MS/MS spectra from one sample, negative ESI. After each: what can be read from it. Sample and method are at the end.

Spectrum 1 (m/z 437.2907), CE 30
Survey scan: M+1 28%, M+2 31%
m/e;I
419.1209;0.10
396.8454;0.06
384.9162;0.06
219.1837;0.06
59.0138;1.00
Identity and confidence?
Tentative composition C25H41O6-. (p = 0.73). tR 221 s.
Annotated peaks: m/z 59.0138 C2H3O2-

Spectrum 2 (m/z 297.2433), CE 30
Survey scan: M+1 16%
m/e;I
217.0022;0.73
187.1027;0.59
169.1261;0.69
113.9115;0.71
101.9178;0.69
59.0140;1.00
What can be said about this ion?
Tentative composition C18H33O3-. Some main peaks are unassigned, so the spectrum may be mixed. tR 221 s.

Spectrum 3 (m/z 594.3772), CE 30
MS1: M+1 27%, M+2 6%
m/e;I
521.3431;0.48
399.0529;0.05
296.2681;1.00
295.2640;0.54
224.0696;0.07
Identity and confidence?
Composition C29H57NO9P-; not identified further. A better scan would help confirm this. Some main peaks are unassigned, so the spectrum may be mixed. tR 221 s.

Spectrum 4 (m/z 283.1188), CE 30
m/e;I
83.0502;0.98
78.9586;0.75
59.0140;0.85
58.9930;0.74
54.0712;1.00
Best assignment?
Composition C14H19O6-; not identified further. A better scan would help confirm this. The spectrum may be mixed. tR 222 s.

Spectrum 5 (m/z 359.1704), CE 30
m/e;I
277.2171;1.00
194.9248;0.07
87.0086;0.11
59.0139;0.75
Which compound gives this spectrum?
Composition C17H27O8-; not identified further. A better scan would help confirm this. Some main peaks are unassigned, so the spectrum may be mixed. The spectrum may be mixed. tR 222 s.

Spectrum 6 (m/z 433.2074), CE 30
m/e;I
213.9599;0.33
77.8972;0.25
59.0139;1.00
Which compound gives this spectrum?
Tentative composition C20H33O10-. (p = 0.77) The spectrum may be mixed. tR 222 s.
Annotated peaks: m/z 59.0139 C2H3O2-

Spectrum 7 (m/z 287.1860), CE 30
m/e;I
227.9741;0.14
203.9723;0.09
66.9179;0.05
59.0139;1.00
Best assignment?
Tentative composition C15H27O5-. A better scan would help confirm this. (p = 0.88) The spectrum may be mixed. tR 222 s.
Annotated peaks: m/z 59.0139 C2H3O2-

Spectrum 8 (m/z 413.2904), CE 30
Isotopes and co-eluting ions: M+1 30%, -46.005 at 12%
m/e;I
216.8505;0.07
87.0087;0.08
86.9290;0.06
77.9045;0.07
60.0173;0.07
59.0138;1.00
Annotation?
Tentative composition C23H41O6-. (p = 0.82). tR 223 s.
Annotated peaks: m/z 87.0087 C3H3O3-; m/z 59.0138 C2H3O2-

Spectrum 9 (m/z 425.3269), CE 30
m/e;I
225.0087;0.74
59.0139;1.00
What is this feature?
Tentative composition C25H45O5-. A better scan would help confirm this. (p = 0.83) The spectrum may be mixed. tR 223 s.
Annotated peaks: m/z 59.0139 C2H3O2-

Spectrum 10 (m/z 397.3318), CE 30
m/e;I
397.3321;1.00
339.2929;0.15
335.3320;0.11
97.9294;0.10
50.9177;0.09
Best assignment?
Tentative composition C24H45O4-. The spectrum may be mixed. tR 223 s.

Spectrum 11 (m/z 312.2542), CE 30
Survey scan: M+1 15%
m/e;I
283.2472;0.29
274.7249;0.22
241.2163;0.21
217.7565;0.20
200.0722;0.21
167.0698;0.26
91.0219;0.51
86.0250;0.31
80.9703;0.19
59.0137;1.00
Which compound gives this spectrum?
Tentative composition C18H34NO3-. A better scan would help confirm this. tR 223 s.

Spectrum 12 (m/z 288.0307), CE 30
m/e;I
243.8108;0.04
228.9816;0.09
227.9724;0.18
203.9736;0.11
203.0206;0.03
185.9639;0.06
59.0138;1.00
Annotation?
Ranked ion formulas (unconfirmed): C11H12Cl2N3O2-, score 0.59. The first would be C11H13Cl2N3O2 as [M-H]-. If C11H12Cl2N3O2-: fragment formulas: 203.9736 C6H4Cl2N3O-, 185.9639 C6H2Cl2N3-, 59.0138 C2H3O2-. The spectrum may be mixed. tR 223 s.

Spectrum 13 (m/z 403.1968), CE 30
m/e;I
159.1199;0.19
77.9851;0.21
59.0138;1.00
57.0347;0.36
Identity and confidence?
Tentative composition C19H31O9-. (p = 0.64) The spectrum may be mixed. tR 223 s.
Annotated peaks: m/z 59.0138 C2H3O2-; m/z 57.0347 C3H5O-

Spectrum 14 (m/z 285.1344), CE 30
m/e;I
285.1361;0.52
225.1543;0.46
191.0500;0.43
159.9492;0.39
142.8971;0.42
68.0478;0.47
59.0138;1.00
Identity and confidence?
Composition C14H21O6-; not identified further. A better scan would help confirm this. The spectrum may be mixed. tR 223 s.

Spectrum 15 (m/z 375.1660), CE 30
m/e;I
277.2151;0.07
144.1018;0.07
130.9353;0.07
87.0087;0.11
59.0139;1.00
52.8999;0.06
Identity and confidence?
Composition C17H27O9-; not identified further. A better scan would help confirm this. (p = 0.94) The spectrum may be mixed. tR 223 s.
Annotated peaks: m/z 87.0087 C3H3O3-; m/z 59.0139 C2H3O2-

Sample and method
Source: Caenorhabditis elegans
Instrument: Thermo Orbitrap ID-X Tribrid
Study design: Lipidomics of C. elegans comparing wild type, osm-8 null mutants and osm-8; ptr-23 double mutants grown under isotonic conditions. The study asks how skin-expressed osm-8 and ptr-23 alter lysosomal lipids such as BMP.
Time: day 1 adult
Genotype: wild type
Medium: NGM plates with OP50, 51 mM NaCl
Material: whole worms (day 1 adults)
Method: negative mode lipidomics, C18
Project: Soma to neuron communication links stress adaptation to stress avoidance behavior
